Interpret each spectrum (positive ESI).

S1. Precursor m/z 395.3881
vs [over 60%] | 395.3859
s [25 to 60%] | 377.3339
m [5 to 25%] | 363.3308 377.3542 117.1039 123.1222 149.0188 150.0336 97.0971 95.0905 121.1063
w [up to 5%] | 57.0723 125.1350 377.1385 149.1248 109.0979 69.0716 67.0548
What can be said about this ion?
Tentative composition C26H51O2+. Another ion of the same compound would help confirm this. It comes off at 226 s.

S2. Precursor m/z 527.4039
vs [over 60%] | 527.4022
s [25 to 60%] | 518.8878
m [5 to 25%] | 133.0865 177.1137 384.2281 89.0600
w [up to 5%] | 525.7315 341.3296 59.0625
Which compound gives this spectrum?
Fragments with one fitting formula: 133.0865 C6H13O3+, 89.0600 C4H9O2+. It comes off at 225 s.

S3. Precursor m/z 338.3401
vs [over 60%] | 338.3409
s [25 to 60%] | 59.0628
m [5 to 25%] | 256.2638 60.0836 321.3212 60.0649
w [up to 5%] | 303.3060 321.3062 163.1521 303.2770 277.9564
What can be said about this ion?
Ion formula C22H44NO+; adduct and structure open. A better scan would help confirm this. It comes off at 229 s.

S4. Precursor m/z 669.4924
vs [over 60%] | 669.4932 [C35H71N2NaO6P+ (precursor)]
m [5 to 25%] | 610.4216 [C32H62NNaO6P+] 486.4261 [C30H57NNaO2+]
w [up to 5%] | 279.0899 667.3356 59.0631 146.9840 [C4H4O4P+] 391.3122
Which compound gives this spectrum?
C35H71N2NaO6P+; most likely C35H71N2O6P as [M+Na]+. No structure assigned. Likely class: Sphingolipids. It comes off at 256 s.

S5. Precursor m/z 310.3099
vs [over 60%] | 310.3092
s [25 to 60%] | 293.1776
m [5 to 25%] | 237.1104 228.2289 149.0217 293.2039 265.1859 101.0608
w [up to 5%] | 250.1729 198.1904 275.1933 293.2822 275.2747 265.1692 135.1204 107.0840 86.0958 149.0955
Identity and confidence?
Tentative composition C20H40NO+. This spectrum alone may not be enough to confirm it. It comes off at 219 s.

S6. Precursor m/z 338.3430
vs [over 60%] | 338.3433 [C22H44NO+ (precursor)]
m [5 to 25%] | 321.3142 [C22H41O+] 59.0624 303.3077
w [up to 5%] | 256.2633 [C16H34NO+] 296.3193 254.2489 198.1853 [C12H24NO+] 60.0833 114.0905 [C6H12NO+] 111.0797 [C7H11O+] 95.0860 [C7H11+] 268.2677 121.1019 [C9H13+] 135.1130 149.1317 [C11H17+] 60.0634 177.1627 [C13H21+]
What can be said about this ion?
Tentative composition C22H44NO+. It comes off at 254 s.

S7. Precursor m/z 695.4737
vs [over 60%] | 695.4757 [C40H63N4O6+ (precursor)] 219.1742 [C15H23O+] 580.5345
s [25 to 60%] | 678.4450 [C40H60N3O6+]
m [5 to 25%] | 460.2904 622.3853 [C36H52N3O6+] 678.4822 242.1126 [C10H16N3O4+]
What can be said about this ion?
Tentative composition C40H63N4O6+. It comes off at 240 s.

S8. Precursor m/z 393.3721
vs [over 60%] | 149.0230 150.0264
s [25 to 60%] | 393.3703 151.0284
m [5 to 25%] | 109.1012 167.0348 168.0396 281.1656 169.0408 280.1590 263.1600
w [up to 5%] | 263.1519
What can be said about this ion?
Tentative composition C26H49O2+. Another ion of the same compound would help confirm this. It comes off at 275 s.

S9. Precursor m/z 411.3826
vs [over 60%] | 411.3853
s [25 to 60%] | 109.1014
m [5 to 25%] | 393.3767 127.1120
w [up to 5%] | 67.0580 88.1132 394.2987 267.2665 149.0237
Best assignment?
Fragments with one fitting formula: 127.1120 C8H15O+, 109.1014 C8H13+. It comes off at 275 s.

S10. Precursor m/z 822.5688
vs [over 60%] | 822.5619 [C46H81NO9P+ (precursor)] 804.5509 [C46H79NO8P+]
m [5 to 25%] | 184.0719 [C9H12O4+•]
Best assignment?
Probably PC 38:6;O, C46H80NO9P, as [M+H]+. It comes off at 264 s.

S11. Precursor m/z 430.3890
vs [over 60%] | 430.3882 [C25H52NO4+ (precursor)]
m [5 to 25%] | 297.2776 [C19H37O2+]
w [up to 5%] | 174.1484 [C9H20NO2+] 395.3882 413.3623 [C25H49O4+] 377.3783 57.0735 156.1393 412.3895 395.3573 413.3294 69.0735
What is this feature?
Tentative composition C25H52NO4+. A better scan would help confirm this. It comes off at 239 s.

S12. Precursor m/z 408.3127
vs [over 60%] | 391.2820 [C24H39O4+] 149.0227 [C8H5O3+]
m [5 to 25%] | 167.0336 [C8H7O4+] 279.1595 [C16H23O4+] 261.1491
Annotation?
C24H42NO4+; most likely C24H38O4 as [M+NH4]+. No structure assigned. Likely class: Benzene and substituted derivatives. It comes off at 247 s.
Candidates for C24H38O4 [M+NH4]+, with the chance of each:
  Bis(2-ethylhexyl) terephthalate, CCCCC(CC)COC(=O)c1ccc(C(=O)OCC(CC)CCCC)cc1: 30%
  bis(2-ethylhexyl) benzene-1,3-dicarboxylate, CCCCC(CC)COC(=O)c1cccc(C(=O)OCC(CC)CCCC)c1: 9%
  dioctyl benzene-1,4-dicarboxylate, CCCCCCCCOC(=O)c1ccc(C(=O)OCCCCCCCC)cc1: 6%
  bis(6-methylheptyl) benzene-1,3-dicarboxylate, CC(C)CCCCCOC(=O)c1cccc(C(=O)OCCCCCC(C)C)c1: 4%
  dioctyl benzene-1,3-dicarboxylate, CCCCCCCCOC(=O)c1cccc(C(=O)OCCCCCCCC)c1: 4%
  not listed: 47%

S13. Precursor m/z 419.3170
vs [over 60%] | 419.3161 [C26H43O4+ (precursor)]
s [25 to 60%] | 149.0238 [C8H5O3+]
m [5 to 25%] | 293.1748 [C17H25O4+] 275.1654 71.0891 167.0299 85.1044
w [up to 5%] | 127.1449 150.0628
What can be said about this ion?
C26H43O4+; most likely C26H42O4 as [M+H]+. No structure assigned. Likely class: Benzene and substituted derivatives. A better scan would help confirm this. It comes off at 260 s.
Candidates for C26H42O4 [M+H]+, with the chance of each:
  Diisononyl phthalate, CC(C)CCCCCCOC(=O)c1ccccc1C(=O)OCCCCCCC(C)C: 30%
  Bis(3,5,5-trimethylhexyl) phthalate, CC(CCOC(=O)c1ccccc1C(=O)OCCC(C)CC(C)(C)C)CC(C)(C)C: 9%
  not listed: 61%

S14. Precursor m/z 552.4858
vs [over 60%] | 552.4829 [C30H66NO7+ (precursor)]
s [25 to 60%] | 535.4559 [C30H63O7+]
m [5 to 25%] | 517.4567 476.2315 494.2364 499.4581
w [up to 5%] | 133.0885 517.4033 59.0641 165.0899 [C10H13O2+] 89.0596
What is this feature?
[M+NH4]+ of C30H62O7; a weak lead is CCCCCCCCCCCCCCCCCCOCCOCCOCCOCCOCCOCCO or something close to it. It comes off at 268 s.
Candidates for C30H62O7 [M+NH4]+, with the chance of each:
  CCCCCCCCCCCCCCCCCCOCCOCCOCCOCCOCCOCCO: 66%
  not listed: 34%

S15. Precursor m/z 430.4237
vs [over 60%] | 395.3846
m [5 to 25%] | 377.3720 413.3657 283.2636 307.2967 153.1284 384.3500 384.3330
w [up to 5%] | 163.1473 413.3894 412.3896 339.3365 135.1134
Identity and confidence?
Tentative composition C26H56NO3+. A better scan would help confirm this. It comes off at 227 s.

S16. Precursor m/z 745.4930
vs [over 60%] | 745.4880 [C44H65N4O6+ (precursor)] 219.1734 [C15H23O+]
m [5 to 25%] | 728.4625 [C44H62N3O6+]
w [up to 5%] | 163.1102
Annotation?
[M+NH4]+ of C44H61N3O6; best candidate, uncertain: CC(C)(C)c1cc(Cn2c(=O)n(Cc3cc(C(C)(C)C)c(O)c(C(C)(C)C)c3)c(=O)n(Cc3cc(C(C)(C)C)c(O)c(C(C)(C)C)c3)c2=O)ccc1O. Likely class: Benzene and substituted derivatives. It comes off at 254 s.
Candidates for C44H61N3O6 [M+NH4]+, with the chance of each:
  CC(C)(C)c1cc(Cn2c(=O)n(Cc3cc(C(C)(C)C)c(O)c(C(C)(C)C)c3)c(=O)n(Cc3cc(C(C)(C)C)c(O)c(C(C)(C)C)c3)c2=O)ccc1O: 67%
  not listed: 33%

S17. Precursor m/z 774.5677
vs [over 60%] | 756.5518 [C42H79NO8P+] 774.5662 [C42H81NO9P+ (precursor)]
m [5 to 25%] | 184.0739 [C5H15NO4P+]
Which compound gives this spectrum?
Probably PC 34:2;O, C42H80NO9P, as [M+H]+. It comes off at 245 s.

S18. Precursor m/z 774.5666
vs [over 60%] | 756.5551 [C42H79NO8P+] 774.5651 [C42H81NO9P+ (precursor)]
m [5 to 25%] | 184.0728 [C5H15NO4P+]
Which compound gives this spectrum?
Probably PC 34:2;O, C42H80NO9P, as [M+H]+. It comes off at 259 s.

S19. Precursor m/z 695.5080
vs [over 60%] | 695.5065 [C37H73N2NaO6P+ (precursor)]
m [5 to 25%] | 580.5375 636.4374 [C34H64NNaO6P+] 512.4446
w [up to 5%] | 579.5400 [C34H72N2NaO3+] 636.4762 [C37H67NO5P+]
Identity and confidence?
Ion formula C37H73N2NaO6P+; adduct and structure open. Likely class: Sphingolipids. It comes off at 271 s.

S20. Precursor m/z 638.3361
vs [over 60%] | 621.3094 [C33H51O7P2+]
s [25 to 60%] | 509.1858 [C25H35O7P2+]
m [5 to 25%] | 565.2471 [C29H43O7P2+] 638.3353 [C33H54NO7P2+ (precursor)] 453.1226 [C21H27O7P2+] 335.1766 [C19H28O3P+]
w [up to 5%] | 279.1142 [C15H20O3P+]
Annotation?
Tentative composition C33H54NO7P2+. It comes off at 278 s.
Candidates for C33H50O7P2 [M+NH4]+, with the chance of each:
  CC(C)(C)c1ccc(OP2OCC3(CO2)COP(=O)(Oc2ccc(C(C)(C)C)cc2C(C)(C)C)OC3)c(C(C)(C)C)c1: 39%
  not listed: 61%

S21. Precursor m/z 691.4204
vs [over 60%] | 413.2658
s [25 to 60%] | 691.4179 [C40H60NaO8+ (precursor)] 301.1408 [C16H22NaO4+]
Which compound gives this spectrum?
Tentative composition C40H60NaO8+. It comes off at 218 s.

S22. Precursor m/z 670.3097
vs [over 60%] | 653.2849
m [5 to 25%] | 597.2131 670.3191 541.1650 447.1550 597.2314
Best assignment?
Ranked ion formulas (unconfirmed): C35H45FN3O9+ (68% of fragment height). Neutral losses: NH3 to 653.2849. It comes off at 225 s.

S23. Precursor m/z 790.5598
vs [over 60%] | 790.5573 [C42H81NO10P+ (precursor)]
m [5 to 25%] | 772.5486 [C42H79NO9P+] 184.0719 [C9H12O4+•]
w [up to 5%] | 690.4766 650.4412 [C33H65NO9P+]
What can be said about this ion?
Tentative composition C42H81NO10P+. Likely class: Glycerophospholipids. It comes off at 215 s.

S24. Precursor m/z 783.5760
vs [over 60%] | 393.2974 783.5748 [C46H80NaO8+ (precursor)]
s [25 to 60%] | 413.2652 [C24H38NaO4+]
Which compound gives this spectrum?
Tentative composition C46H80NaO8+. A better scan would help confirm this. It comes off at 251 s.

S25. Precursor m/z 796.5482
vs [over 60%] | 796.5469 [C44H79NO9P+ (precursor)] 778.5347 [C44H77NO8P+]
m [5 to 25%] | 184.0735 [C5H15NO4P+]
Annotation?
C44H79NO9P+; most likely C44H78NO9P as [M+H]+. No structure assigned. Likely class: Glycerophospholipids. It comes off at 246 s.

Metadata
Study design: Lipidomics of HuH-7_Lok liver cells with stable overexpression of NAFLD-associated genes (TM6SF2 wild type and E167K variant) or antisense knockdown, grown in delipidated serum medium and loaded with oleic acid. The design compares variant and wild-type overexpression with vector controls, and knockdown with scrambled controls.
Method: positive mode QTOF
Run type: pooled QC
Project: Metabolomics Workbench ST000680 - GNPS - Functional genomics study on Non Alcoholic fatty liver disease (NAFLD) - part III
Keywords: Metabolomics Workbench, ST000680, MS analysis
